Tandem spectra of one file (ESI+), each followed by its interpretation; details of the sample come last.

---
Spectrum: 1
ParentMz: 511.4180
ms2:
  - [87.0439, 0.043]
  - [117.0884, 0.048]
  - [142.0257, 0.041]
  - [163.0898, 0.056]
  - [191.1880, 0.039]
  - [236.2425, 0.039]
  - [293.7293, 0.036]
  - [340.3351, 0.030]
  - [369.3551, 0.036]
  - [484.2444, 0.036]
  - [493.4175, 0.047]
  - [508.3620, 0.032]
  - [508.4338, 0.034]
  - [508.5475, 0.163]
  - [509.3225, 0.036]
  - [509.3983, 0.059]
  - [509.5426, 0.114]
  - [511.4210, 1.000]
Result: Small ions: 87.0439 C4H7O2+. It comes off at 524 s.

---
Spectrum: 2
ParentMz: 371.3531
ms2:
  - [75.0467, 0.078]
  - [83.0858, 0.195, "C6H11+"]
  - [85.1004, 0.154, "C6H13+"]
  - [95.0829, 0.156]
  - [97.1010, 0.104, "C7H13+"]
  - [183.2092, 0.073, "C13H27+"]
  - [187.0814, 0.057]
  - [305.2511, 0.053]
  - [311.2945, 1.000, "C20H39O2+ (C3H8O lost)"]
  - [312.2990, 0.065]
  - [335.1405, 0.053]
  - [352.3524, 0.292]
  - [353.3736, 0.065]
  - [355.0688, 0.074]
  - [356.0800, 0.060]
  - [369.2578, 0.062]
  - [369.3178, 0.065]
  - [369.3448, 0.067]
Result: Best ion formula, uncertain: C23H47O3+. (p = 0.75). It comes off at 494 s.

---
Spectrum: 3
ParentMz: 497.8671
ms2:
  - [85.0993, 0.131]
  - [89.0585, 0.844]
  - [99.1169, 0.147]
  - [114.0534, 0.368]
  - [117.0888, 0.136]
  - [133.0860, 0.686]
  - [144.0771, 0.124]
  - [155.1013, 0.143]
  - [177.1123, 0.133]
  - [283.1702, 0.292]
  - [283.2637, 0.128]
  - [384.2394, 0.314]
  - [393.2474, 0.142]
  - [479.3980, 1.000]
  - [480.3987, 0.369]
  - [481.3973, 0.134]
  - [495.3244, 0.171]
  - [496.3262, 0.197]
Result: Small ions: 133.0860 C6H13O3+, 99.1169 C7H15+, 89.0585 C4H9O2+. Often a marker: 133.0860 (polyethylene glycol unit), 89.0585 (polyethylene glycol unit); isomers are possible. It comes off at 443 s.

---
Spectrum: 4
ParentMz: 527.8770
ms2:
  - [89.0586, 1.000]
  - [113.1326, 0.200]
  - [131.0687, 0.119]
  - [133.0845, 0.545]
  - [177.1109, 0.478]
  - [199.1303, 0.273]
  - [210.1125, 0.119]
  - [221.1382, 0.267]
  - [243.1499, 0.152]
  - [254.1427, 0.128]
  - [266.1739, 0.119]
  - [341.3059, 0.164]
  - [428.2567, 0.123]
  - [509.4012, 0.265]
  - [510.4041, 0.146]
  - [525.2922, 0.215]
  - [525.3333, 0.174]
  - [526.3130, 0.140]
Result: Small ions: 113.1326 C8H17+, 89.0586 C4H9O2+. Often a marker: 89.0586 (polyethylene glycol unit); isomers are possible. It comes off at 404 s.

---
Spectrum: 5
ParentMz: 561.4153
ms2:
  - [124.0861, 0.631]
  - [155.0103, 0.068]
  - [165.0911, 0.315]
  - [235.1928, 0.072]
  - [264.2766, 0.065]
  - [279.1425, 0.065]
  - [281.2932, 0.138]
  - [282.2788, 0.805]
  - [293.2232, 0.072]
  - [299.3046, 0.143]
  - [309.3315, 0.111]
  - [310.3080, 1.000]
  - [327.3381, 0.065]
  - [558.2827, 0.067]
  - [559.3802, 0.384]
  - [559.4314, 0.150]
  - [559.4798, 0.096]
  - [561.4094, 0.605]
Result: Small ions: 165.0911 C10H13O2+. It comes off at 545 s.

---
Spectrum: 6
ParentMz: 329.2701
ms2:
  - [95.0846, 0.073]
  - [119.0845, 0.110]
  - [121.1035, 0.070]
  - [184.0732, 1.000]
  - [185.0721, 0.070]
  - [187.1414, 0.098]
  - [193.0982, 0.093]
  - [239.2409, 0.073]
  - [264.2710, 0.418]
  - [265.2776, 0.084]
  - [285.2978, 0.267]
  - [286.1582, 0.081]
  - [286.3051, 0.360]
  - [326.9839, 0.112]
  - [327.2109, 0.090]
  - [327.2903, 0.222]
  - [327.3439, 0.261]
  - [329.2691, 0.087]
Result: Small ions: 119.0845 C9H11+, 95.0846 C7H11+. It comes off at 507 s.

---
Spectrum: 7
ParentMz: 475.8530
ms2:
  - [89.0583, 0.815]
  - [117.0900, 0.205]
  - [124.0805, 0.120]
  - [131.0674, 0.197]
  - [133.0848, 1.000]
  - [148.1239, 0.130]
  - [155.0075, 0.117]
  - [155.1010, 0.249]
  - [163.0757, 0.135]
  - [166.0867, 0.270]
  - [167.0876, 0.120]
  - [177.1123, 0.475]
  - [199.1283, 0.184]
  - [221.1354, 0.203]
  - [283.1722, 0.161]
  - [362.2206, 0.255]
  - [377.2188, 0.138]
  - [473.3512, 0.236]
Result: Small ions: 89.0583 C4H9O2+. Often a marker: 89.0583 (polyethylene glycol unit); isomers are possible. It comes off at 444 s.

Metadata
Organism: Homo sapiens
MS platform: maXis
Study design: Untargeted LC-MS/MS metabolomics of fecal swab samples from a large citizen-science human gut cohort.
Clinical group: unhealthy (not otherwise specified)
Extract: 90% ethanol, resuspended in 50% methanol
Material: feces
Title: AmericanGut3K dataset
